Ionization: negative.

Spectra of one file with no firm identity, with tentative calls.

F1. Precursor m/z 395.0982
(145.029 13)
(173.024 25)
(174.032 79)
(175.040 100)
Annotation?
Ion formula probably C18H19O10-. Estimated probability 0.89.
Peak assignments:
  m/z 145.029 C9H5O2-
  m/z 174.032 C10H6O3-•
  m/z 175.040 C10H7O3-

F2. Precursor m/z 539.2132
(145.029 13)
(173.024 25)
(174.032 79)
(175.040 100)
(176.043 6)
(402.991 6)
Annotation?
Ion formula probably C26H35O12-. Estimated probability 0.77.
Peak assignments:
  m/z 145.029 C9H5O2-
  m/z 174.032 C10H6O3-•
  m/z 175.040 C10H7O3-

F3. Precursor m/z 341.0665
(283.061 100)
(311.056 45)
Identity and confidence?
The ion is C18H13O7-. Estimated probability 0.93.
Possible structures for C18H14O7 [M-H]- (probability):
  2-[3-(4-methoxyphenoxy)-4-oxochromen-7-yl]oxyacetic acid, COc1ccc(Oc2coc3cc(OCC(=O)O)ccc3c2=O)cc1 (0.37)
  COc1ccc(-c2cc(=O)c3c(O)cc(OC(=O)CO)cc3o2)cc1 (0.03)
  other (0.60)
Peak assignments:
  m/z 283.061 C16H11O5-
  m/z 311.056 C17H11O6-

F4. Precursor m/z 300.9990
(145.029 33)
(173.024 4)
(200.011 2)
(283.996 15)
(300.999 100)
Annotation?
C14H5O8-; most likely C14H6O8 as [M-H]-. No structure assigned.

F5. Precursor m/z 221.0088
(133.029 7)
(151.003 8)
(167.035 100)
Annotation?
The ion is C10H5O6-. Some main peaks are unassigned, so the spectrum may be mixed.

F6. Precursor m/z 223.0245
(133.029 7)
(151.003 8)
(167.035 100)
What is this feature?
Ion formula probably C10H7O6-. Estimated probability 0.90.
Peak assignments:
  m/z 133.029 C8H5O2-
  m/z 167.035 C8H7O4-

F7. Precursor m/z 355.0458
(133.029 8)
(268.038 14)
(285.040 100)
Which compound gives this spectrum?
The ion is C18H11O8-. Estimated probability 0.93.
Peak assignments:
  m/z 133.029 C8H5O2-
  m/z 268.038 C15H8O5-•
  m/z 285.040 C15H9O6-

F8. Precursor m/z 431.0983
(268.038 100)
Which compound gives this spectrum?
Ion formula probably C21H19O10-. Estimated probability 0.89.
Possible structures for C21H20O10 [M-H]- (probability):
  Isoflavone glycoside, O=c1c(-c2ccc(OC3OC(CO)C(O)C(O)C3O)cc2)coc2cc(O)c(O)cc12 (0.15)
  other (0.85)
Peak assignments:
  m/z 268.038 C15H8O5-•

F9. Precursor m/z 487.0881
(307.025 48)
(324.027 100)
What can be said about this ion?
Ion formula probably C23H19O12-. Estimated probability 0.85.
Possible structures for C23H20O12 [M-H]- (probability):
  O=c1cccc2c(O)c3oc(O)c4cc(O)c(O)cc4c3c(OC3OC(CO)C(O)C(O)C3O)c12 (0.23)
  O=c1oc2c(O)c3cccc(O)c3c(OC3OC(CO)C(O)C(O)C3O)c2c2cc(O)c(O)cc12 (0.08)
  O=c1oc2c3cccc(O)c3c(O)cc2c2c(OC3OC(CO)C(O)C(O)C3O)c(O)c(O)cc12 (0.06)
  O=c1oc2c(O)cc3ccc(O)c(OC4OC(CO)C(O)C(O)C4O)c3c2c2cc(O)c(O)cc12 (0.05)
  O=c1oc2c3cccc(O)c3c(OC3OC(CO)C(O)C(O)C3O)cc2c2c(O)c(O)c(O)cc12 (0.04)
  other (0.54)

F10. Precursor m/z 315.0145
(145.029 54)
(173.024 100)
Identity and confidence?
Ion formula probably C15H7O8-.

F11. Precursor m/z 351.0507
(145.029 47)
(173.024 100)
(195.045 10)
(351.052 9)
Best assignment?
Ion formula probably C19H11O7-. Estimated probability 0.68.
Peak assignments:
  m/z 145.029 C9H5O2-
  m/z 195.045 C13H7O2-
  m/z 351.052 precursor

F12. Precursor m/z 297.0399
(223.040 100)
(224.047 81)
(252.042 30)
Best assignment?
C16H9O6-; most likely C16H10O6 as [M-H]-. No structure assigned. Estimated probability 0.84.
Possible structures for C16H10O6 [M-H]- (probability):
  1-hydroxymethyl-8-hydroxy-anthraquinone-3-carboxylic acid, O=C(O)c1cc(CO)c2c(c1)C(=O)c1cccc(O)c1C2=O (0.28)
  other (0.72)
Peak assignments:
  m/z 224.047 C14H8O3-•
  m/z 252.042 C15H8O4-•

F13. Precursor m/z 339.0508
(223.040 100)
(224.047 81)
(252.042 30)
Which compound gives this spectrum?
The ion is C18H11O7-. Estimated probability 0.92.
Peak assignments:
  m/z 224.047 C14H8O3-•
  m/z 252.042 C15H8O4-•

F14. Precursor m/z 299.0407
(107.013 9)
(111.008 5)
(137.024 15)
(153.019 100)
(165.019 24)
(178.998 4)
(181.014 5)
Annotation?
Ion formula probably C12H11O9-. Estimated probability 0.83.
Possible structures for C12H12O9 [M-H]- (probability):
  O=C1C=C(C(=O)C2(O)OC(CO)C(O)C2O)C(=O)C(=O)C1 (0.13)
  2-[3,5-bis(carboxymethoxy)phenoxy]acetic acid, O=C(O)COc1cc(OCC(=O)O)cc(OCC(=O)O)c1 (0.07)
  O=C1C=CC(C(=O)C2(O)OC(CO)C(O)C2O)C(=O)C1=O (0.04)
  other (0.76)
Peak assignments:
  m/z 111.008 C5H3O3-
  m/z 137.024 C7H5O3-
  m/z 153.019 C7H5O4-
  m/z 165.019 C8H5O4-
  m/z 181.014 C8H5O5-

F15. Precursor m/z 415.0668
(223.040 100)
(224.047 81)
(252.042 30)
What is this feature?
Ion formula probably C20H15O10-. Estimated probability 0.71.
Peak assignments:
  m/z 224.047 C14H8O3-•
  m/z 252.042 C15H8O4-•

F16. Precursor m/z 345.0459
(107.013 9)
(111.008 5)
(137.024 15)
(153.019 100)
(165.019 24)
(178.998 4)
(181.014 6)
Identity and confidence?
Ion formula probably C13H13O11-. Estimated probability 0.68.
Peak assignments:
  m/z 111.008 C5H3O3-
  m/z 137.024 C7H5O3-
  m/z 153.019 C7H5O4-
  m/z 165.019 C8H5O4-
  m/z 181.014 C8H5O5-
